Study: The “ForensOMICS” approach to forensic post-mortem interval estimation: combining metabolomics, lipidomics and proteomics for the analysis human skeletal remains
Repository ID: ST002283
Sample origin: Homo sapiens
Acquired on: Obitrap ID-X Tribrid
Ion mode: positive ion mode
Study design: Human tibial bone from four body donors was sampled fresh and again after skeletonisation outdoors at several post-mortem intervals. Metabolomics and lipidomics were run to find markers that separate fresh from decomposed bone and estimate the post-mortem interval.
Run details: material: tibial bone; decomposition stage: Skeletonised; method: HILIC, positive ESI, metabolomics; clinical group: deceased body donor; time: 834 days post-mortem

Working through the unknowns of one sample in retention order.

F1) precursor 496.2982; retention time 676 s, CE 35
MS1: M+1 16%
70.0647:216[C4H8N+] 127.0858:56[C6H11N2O+] 180.8058:31 254.1603:74[C11H20N5O2+] 294.1546:43[C13H20N5O3+] 311.1802:62[C13H23N6O3+] 352.9353:30 479.2716:72[C21H35N8O5+ loss of NH3] 496.2981:999[precursor]
Interpretation: Likely CC(NC(=O)C1CCCN1C(=O)C(CCCN=C(N)N)NC(=O)C1CCCN1C(=O)CN)C(N)=O or a close isomer (C21H37N9O5, [M+H]+). Estimated probability 0.70.
Candidates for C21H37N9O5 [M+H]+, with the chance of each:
  0.70 CC(NC(=O)C1CCCN1C(=O)C(CCCN=C(N)N)NC(=O)C1CCCN1C(=O)CN)C(N)=O
  0.30 other

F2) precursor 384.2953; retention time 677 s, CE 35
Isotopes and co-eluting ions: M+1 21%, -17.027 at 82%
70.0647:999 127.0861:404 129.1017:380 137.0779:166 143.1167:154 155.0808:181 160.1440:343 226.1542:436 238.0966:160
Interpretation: No confident match or formula.

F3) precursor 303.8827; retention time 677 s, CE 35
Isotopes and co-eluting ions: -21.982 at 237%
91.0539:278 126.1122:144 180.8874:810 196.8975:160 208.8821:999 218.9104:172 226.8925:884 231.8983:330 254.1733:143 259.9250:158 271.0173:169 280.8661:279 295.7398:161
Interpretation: Likely inorganic or metal-containing ion. Estimated probability 0.80.

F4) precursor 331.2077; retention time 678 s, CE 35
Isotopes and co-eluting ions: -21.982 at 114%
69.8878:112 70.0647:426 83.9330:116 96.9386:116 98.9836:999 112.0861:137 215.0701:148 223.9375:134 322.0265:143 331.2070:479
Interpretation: Unassigned.

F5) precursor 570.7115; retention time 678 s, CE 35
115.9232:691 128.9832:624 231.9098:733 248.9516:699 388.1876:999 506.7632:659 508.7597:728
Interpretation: Likely inorganic or metal-containing ion. Estimated probability 0.65.

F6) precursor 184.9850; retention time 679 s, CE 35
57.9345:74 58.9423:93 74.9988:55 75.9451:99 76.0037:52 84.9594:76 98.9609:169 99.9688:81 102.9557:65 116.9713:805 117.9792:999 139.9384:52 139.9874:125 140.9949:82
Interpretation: Likely inorganic or metal-containing ion. Estimated probability 0.80.

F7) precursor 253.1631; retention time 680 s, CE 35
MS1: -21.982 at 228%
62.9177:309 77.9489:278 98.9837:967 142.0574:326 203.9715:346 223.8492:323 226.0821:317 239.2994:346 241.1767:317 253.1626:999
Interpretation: Ion formula C10H22N4NaO2+; adduct and structure open. Another ion of the same compound would help confirm this.

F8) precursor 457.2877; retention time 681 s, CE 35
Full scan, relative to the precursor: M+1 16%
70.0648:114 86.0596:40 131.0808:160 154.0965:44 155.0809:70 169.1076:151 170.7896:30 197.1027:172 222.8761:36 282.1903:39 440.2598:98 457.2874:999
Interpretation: Precursor loses NH3 to 440.2598.

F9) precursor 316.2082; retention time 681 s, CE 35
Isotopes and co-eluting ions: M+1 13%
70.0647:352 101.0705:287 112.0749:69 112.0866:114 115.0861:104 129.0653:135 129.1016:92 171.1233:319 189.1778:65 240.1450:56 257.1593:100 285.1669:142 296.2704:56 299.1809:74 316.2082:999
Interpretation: Precursor loses NH3 to 299.1809.

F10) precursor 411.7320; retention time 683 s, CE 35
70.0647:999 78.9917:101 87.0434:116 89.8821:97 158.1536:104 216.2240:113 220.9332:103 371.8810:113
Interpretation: Unknown. The spectrum may be mixed.

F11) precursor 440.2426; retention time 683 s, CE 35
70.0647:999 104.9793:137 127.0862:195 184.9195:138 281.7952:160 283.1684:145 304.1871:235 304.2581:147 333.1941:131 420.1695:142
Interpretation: No annotation. The spectrum may be mixed.

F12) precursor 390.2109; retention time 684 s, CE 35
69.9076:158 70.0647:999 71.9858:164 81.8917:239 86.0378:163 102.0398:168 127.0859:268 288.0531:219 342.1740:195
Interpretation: Unassigned. The spectrum may be mixed.

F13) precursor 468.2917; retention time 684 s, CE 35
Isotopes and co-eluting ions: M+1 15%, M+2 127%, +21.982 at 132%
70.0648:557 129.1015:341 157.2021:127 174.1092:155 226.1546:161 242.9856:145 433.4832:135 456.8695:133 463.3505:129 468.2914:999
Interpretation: Not annotated.

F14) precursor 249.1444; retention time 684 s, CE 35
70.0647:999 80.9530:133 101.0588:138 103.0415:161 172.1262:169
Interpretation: No annotation.

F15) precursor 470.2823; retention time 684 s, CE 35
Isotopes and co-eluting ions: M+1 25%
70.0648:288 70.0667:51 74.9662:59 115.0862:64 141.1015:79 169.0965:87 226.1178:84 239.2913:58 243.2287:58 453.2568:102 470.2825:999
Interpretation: Not annotated.

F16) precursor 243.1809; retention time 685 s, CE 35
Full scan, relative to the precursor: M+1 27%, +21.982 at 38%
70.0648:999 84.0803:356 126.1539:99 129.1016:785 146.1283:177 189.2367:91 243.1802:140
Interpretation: Tentative formulas, best first: C11H23N4O2+ (score 0.79, explains 82%). The first would be C11H22N4O2 as [M+H]+. If C11H23N4O2+: main product ions: 146.1283 C6H16N3O+, 129.1016 C6H13N2O+, 84.0803 C5H10N+, 70.0648 C4H8N+.

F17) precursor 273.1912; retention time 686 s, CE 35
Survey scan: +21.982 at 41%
67.9323:212 70.0648:377[C4H8N+] 86.0596:999[C4H8NO+] 86.0960:440[C5H12N+] 100.0573:215 123.0533:224 143.0803:276[C6H11N2O2+] 143.1174:437[C7H15N2O+] 160.1438:859[C7H18N3O+] 224.0103:241 273.1910:983[precursor]
Interpretation: Ion formula probably C12H25N4O3+. Estimated probability 0.52.

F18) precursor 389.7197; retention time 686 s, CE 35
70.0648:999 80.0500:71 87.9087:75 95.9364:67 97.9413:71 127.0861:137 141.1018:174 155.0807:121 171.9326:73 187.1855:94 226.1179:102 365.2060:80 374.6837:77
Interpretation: No confident match or formula.

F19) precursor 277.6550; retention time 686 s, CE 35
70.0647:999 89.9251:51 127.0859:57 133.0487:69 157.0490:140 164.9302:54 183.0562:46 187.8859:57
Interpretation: Unknown. The spectrum may be mixed.
